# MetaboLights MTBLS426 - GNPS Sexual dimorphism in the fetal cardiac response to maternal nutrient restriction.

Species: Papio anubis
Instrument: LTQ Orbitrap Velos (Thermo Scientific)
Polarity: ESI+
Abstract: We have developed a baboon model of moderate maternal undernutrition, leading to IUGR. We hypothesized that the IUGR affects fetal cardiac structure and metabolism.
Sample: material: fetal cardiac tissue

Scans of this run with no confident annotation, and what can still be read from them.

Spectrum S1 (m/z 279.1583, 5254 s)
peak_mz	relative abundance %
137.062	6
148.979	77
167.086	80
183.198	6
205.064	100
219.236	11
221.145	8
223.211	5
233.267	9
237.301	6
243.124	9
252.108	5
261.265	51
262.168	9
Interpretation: Ion formula C16H23O4+; adduct and structure open. A better scan would help confirm this. Much of the strong signal is not assigned to this ion.

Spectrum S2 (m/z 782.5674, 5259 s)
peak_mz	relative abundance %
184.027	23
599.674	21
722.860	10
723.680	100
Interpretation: Best ion formula, uncertain: C44H81NO8P+. Much of the strong signal is not assigned to this ion.

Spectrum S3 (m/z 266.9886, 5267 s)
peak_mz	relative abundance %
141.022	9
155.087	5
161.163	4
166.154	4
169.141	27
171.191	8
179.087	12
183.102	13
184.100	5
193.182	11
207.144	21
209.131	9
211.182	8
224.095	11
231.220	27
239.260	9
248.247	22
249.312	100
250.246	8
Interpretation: Reads as inorganic or metal-containing ion. A better scan would help confirm this.

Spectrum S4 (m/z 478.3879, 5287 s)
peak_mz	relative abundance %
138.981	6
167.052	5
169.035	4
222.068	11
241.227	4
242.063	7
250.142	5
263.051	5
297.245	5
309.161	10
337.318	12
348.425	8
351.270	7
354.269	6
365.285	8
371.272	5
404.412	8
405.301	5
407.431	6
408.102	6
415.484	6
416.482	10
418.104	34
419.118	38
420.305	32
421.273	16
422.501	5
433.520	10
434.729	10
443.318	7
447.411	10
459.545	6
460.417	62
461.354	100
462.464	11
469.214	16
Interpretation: Best ion formula, uncertain: C29H52NO4+. Much of the strong signal is not assigned to this ion.

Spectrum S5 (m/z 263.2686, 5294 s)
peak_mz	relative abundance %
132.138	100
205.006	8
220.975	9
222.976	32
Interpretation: Best ion formula, uncertain: C14H35N2O2+.
Peak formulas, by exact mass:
132.138 C7H18NO+

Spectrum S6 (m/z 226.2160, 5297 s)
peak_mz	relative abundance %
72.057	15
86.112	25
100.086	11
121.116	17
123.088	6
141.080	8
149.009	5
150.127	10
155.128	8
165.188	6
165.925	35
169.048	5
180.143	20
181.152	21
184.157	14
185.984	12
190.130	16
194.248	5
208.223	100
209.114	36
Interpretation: Best ion formula, uncertain: C14H28NO+. A better scan would help confirm this. Much of the strong signal is not assigned to this ion.

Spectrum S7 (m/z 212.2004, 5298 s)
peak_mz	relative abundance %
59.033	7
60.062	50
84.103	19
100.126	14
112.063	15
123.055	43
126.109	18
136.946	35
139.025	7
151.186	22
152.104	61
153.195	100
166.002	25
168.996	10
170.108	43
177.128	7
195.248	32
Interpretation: Best ion formula, uncertain: C13H26NO+. Much of the strong signal is not assigned to this ion.

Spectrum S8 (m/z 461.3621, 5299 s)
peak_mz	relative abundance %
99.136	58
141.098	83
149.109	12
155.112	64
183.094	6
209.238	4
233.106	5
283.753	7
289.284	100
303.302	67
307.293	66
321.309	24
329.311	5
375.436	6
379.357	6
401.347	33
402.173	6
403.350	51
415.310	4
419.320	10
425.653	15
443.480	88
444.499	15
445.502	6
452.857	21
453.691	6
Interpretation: Best ion formula, uncertain: C29H49O4+. A better scan would help confirm this. Much of the strong signal is not assigned to this ion.

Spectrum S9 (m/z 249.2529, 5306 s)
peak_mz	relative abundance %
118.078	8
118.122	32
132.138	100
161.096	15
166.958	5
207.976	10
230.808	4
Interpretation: By mass alone: 132.138 C7H18NO+, 118.122 C6H16NO+.

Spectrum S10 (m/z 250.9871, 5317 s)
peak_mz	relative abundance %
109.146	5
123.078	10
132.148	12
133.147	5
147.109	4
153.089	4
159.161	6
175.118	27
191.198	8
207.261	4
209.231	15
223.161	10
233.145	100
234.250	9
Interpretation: Reads as inorganic or metal-containing ion. A better scan would help confirm this.

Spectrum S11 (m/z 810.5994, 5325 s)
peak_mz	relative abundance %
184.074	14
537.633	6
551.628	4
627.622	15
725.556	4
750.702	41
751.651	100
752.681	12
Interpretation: Best ion formula, uncertain: C46H85NO8P+. Much of the strong signal is not assigned to this ion.

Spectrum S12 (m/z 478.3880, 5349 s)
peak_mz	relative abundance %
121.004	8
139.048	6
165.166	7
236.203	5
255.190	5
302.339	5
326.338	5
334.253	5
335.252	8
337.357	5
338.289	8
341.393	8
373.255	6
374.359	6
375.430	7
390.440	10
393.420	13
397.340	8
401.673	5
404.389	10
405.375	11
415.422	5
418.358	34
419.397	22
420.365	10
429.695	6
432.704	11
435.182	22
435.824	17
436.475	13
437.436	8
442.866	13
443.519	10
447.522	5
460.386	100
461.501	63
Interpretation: Best ion formula, uncertain: C29H52NO4+. Much of the strong signal is not assigned to this ion.

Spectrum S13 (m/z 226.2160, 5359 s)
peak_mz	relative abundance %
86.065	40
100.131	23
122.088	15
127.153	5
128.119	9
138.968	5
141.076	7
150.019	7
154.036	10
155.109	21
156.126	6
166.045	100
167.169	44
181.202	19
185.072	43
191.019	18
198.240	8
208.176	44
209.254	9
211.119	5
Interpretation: Best ion formula, uncertain: C14H28NO+. This ion alone may not settle the call. Much of the strong signal is not assigned to this ion.

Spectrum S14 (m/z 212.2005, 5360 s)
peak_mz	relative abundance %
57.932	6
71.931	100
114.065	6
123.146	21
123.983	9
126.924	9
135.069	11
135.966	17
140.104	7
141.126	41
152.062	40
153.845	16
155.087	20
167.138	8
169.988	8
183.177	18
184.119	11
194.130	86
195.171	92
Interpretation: Best ion formula, uncertain: C13H26NO+. Much of the strong signal is not assigned to this ion.

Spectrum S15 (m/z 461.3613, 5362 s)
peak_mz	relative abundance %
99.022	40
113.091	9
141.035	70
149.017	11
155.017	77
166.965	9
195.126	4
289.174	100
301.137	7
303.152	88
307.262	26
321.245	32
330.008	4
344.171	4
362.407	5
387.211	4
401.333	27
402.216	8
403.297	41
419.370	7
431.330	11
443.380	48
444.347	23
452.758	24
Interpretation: Best ion formula, uncertain: C29H49O4+. A better scan would help confirm this. Much of the strong signal is not assigned to this ion.
